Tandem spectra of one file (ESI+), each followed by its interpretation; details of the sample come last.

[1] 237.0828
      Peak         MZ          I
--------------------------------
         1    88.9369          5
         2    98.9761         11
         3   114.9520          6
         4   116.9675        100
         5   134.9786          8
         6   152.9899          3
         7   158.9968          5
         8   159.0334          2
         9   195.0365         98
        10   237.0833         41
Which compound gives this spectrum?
Probably not a sample metabolite as such: calcium adduct ion, CaC8H21O3S+. Confidence 0.93. Retention time: 118 s.

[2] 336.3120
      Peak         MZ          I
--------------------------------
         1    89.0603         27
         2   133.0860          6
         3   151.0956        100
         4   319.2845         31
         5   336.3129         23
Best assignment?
Composition C18H42NO4+; not identified further. Retention time: 118 s.

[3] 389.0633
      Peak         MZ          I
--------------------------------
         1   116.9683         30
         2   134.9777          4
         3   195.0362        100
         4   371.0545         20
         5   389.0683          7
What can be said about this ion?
Possibly a dimer of the ion at 195.0362. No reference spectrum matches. No formula scored well. Precursor loses H2O to 371.0545. Retention time: 119 s.

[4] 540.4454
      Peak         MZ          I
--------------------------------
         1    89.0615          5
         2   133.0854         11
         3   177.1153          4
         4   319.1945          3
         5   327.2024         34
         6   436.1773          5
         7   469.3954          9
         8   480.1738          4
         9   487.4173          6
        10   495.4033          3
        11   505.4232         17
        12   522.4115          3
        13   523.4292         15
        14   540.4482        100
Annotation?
Tentative composition C28H62NO8+. This scan alone may not settle the call. Retention time: 120 s.

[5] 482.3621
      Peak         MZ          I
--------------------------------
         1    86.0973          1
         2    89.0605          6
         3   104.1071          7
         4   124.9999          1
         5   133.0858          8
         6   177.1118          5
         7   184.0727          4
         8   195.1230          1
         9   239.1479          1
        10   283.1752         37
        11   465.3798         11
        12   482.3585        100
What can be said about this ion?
Tentative composition C24H53NO6P+. Retention time: 127 s.

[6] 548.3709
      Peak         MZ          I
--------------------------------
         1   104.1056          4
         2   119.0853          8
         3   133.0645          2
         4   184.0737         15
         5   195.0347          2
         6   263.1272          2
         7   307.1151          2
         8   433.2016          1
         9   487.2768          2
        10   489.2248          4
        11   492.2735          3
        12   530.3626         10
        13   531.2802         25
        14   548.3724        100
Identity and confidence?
Composition C28H55NO7P+; not identified further. Retention time: 130 s.

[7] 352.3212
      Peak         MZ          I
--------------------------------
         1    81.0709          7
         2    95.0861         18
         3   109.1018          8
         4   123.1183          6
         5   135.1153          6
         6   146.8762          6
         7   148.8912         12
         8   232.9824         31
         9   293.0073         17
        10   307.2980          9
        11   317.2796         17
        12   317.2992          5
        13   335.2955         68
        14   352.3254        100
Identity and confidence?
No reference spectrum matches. No formula scored well. Precursor loses NH3 to 335.2955. Low-mass fragments fit 109.1018 C8H13+, 95.0861 C7H11+, 81.0709 C6H9+. Retention time: 134 s.

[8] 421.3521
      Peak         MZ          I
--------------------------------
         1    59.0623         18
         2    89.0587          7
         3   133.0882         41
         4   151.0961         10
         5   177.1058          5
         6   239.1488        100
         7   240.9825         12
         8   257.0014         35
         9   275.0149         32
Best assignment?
Tentative composition C23H49O6+. This scan alone may not settle the call. Retention time: 134 s.

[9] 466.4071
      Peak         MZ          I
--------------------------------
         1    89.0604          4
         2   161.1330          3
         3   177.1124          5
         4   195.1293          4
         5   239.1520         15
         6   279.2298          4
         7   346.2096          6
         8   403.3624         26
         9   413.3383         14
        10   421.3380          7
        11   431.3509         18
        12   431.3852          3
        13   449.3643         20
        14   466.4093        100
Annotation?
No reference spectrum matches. No formula scored well. Low-mass fragments fit 161.1330 C12H17+, 89.0604 C4H9O2+. Retention time: 134 s.

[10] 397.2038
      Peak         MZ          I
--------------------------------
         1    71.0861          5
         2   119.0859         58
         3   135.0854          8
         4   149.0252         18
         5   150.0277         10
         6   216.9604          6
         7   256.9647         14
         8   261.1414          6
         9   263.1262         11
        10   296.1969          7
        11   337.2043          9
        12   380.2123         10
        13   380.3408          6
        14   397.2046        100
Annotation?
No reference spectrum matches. No formula scored well. Low-mass fragments fit 119.0859 C9H11+, 71.0861 C5H11+. Retention time: 136 s.

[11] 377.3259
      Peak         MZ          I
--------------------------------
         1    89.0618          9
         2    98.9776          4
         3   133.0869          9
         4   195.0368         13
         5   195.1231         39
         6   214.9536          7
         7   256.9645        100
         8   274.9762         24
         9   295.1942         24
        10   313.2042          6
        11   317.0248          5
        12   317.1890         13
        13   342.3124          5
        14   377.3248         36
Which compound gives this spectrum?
Tentative composition C21H45O5+. Retention time: 139 s.

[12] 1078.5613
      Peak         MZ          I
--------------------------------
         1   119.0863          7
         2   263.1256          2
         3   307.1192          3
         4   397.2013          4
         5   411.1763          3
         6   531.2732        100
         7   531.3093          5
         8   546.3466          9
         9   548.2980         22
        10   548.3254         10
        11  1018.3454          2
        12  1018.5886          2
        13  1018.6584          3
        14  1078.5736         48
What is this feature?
Tentative composition C66H80NO12+. This ion alone may not settle the call. Some main peaks are unassigned, so the spectrum may be mixed. Retention time: 141 s.

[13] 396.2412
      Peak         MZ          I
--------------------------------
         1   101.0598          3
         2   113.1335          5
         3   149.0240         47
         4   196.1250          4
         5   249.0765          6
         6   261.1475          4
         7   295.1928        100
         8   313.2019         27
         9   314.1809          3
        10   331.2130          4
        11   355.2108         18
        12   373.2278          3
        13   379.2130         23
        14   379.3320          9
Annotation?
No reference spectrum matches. Tentative formulas, best first: C18H38NO6S+ 0.35. Retention time: 141 s.

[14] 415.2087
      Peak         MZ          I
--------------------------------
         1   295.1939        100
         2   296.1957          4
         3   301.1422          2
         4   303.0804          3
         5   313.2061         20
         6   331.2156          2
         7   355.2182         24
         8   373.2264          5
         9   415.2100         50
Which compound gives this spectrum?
Tentative composition C22H32NaO6+. This scan alone may not settle the call. Some main peaks are unassigned, so the spectrum may be mixed. Retention time: 142 s.

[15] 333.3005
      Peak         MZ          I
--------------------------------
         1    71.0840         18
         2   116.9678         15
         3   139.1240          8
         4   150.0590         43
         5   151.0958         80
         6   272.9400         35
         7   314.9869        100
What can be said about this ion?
Composition C19H41O4+; not identified further. This scan alone may not settle the call. Retention time: 144 s.

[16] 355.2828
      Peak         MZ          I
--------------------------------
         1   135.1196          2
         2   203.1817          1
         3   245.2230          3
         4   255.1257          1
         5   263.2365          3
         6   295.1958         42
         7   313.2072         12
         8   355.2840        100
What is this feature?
Composition C19H40NaO4+; not identified further. This ion alone may not settle the call. Retention time: 144 s.

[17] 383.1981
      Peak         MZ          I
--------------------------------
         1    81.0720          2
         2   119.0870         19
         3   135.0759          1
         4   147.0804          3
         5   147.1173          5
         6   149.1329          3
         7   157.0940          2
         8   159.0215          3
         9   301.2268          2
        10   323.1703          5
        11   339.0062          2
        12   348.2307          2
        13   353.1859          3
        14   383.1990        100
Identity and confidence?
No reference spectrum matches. No formula scored well. Low-mass fragments fit 149.1329 C11H17+, 147.1173 C11H15+. Retention time: 144 s.

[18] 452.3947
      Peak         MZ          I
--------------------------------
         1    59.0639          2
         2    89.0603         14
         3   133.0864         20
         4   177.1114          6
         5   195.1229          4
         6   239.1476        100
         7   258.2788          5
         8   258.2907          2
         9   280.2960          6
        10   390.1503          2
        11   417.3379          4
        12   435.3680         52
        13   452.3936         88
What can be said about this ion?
Composition C24H54NO6+; not identified further. This scan alone may not settle the call. Retention time: 149 s.

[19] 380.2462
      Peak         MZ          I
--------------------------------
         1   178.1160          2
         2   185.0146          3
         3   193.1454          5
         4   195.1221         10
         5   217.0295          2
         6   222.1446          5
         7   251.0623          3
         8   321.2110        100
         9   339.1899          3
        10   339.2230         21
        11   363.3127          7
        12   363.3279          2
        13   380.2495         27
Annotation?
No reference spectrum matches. Tentative formulas, best first: C18H38NO5S+ 0.36. Retention time: 155 s.

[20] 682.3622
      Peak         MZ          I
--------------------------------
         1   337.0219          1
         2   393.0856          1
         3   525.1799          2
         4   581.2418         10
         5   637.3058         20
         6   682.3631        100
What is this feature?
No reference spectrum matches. Tentative formulas, best first: C35H56NO10S+ 0.21. Precursor loses C2H7N to 637.3058. Retention time: 167 s.

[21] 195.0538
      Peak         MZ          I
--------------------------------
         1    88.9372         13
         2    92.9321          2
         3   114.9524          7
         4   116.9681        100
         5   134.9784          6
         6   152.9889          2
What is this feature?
Likely inorganic or metal-containing ion. Confidence 0.80. Retention time: 178 s.

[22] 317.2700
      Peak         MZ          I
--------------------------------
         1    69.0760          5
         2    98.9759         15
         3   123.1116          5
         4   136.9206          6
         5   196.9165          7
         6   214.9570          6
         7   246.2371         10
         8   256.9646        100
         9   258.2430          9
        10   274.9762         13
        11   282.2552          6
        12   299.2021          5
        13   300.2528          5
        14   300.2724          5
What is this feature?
Composition C18H37O4+; not identified further. This scan alone may not settle the call. Some main peaks are unassigned, so the spectrum may be mixed. Retention time: 179 s.

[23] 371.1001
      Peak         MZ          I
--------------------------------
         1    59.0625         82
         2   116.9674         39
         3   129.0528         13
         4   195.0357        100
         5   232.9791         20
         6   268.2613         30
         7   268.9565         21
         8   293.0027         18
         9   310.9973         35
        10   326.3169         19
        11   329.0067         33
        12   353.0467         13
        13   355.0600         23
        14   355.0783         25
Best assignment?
Likely siloxane background ion. This scan alone may not settle the call. Confidence 0.93. Retention time: 188 s.

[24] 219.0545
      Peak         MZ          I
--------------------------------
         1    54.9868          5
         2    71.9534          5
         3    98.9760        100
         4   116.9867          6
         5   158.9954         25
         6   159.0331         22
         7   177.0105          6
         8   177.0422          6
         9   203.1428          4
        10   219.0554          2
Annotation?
Likely metal adduct ion. Confidence 0.60. Retention time: 192 s.

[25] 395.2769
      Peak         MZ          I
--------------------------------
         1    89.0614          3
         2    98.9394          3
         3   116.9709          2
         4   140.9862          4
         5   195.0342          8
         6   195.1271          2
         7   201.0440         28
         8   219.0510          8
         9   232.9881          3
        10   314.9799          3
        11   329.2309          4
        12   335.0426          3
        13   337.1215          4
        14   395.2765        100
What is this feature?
Composition C21H40NaO5+; not identified further. This ion alone may not settle the call. Retention time: 200 s.

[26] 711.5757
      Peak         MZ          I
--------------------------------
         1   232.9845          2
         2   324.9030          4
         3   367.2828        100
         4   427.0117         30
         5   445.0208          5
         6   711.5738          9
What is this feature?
Tentative composition C40H80NaO8+. Confidence 0.72. Retention time: 201 s.
Assigned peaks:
- m/z 711.5738 C40H80NaO8+ precursor
- m/z 367.2828 C20H40NaO4+

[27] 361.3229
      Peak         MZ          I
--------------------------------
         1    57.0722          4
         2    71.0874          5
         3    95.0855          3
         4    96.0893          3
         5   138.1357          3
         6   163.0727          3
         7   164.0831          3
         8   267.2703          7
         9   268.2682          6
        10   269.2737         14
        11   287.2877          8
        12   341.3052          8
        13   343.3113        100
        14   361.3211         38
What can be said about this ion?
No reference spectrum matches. Tentative formulas, best first: C23H41N2O+ 0.56; C21H46O2P+ 0.25. If right, neutral C23H40N2O, [M+H]+. Under C23H41N2O+: assigned ions: 343.3113 C23H39N2+, 267.2703 C18H35O+. Retention time: 226 s.

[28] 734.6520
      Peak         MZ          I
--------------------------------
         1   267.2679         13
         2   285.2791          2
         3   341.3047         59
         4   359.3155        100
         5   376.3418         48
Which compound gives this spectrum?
A weak lead: MG 18:0, C21H42O4, [2M+NH4]+. This ion alone may not settle the call. Confidence 0.50. Retention time: 227 s.
Assigned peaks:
- m/z 376.3418 C21H46NO4+
- m/z 359.3155 C21H43O4+
- m/z 341.3047 C21H41O3+
- m/z 267.2679 C18H35O+

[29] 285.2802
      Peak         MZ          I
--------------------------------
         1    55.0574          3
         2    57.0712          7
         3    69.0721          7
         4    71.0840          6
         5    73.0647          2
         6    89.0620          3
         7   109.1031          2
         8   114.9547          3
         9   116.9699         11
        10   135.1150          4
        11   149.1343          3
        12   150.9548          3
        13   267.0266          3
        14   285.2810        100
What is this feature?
Composition C18H37O2+; not identified further. This scan alone may not settle the call. Retention time: 228 s.

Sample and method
Sample origin: Homo sapiens
Method: positive mode QTOF
Clinical group: healthy control
Material: fasted plasma
Study: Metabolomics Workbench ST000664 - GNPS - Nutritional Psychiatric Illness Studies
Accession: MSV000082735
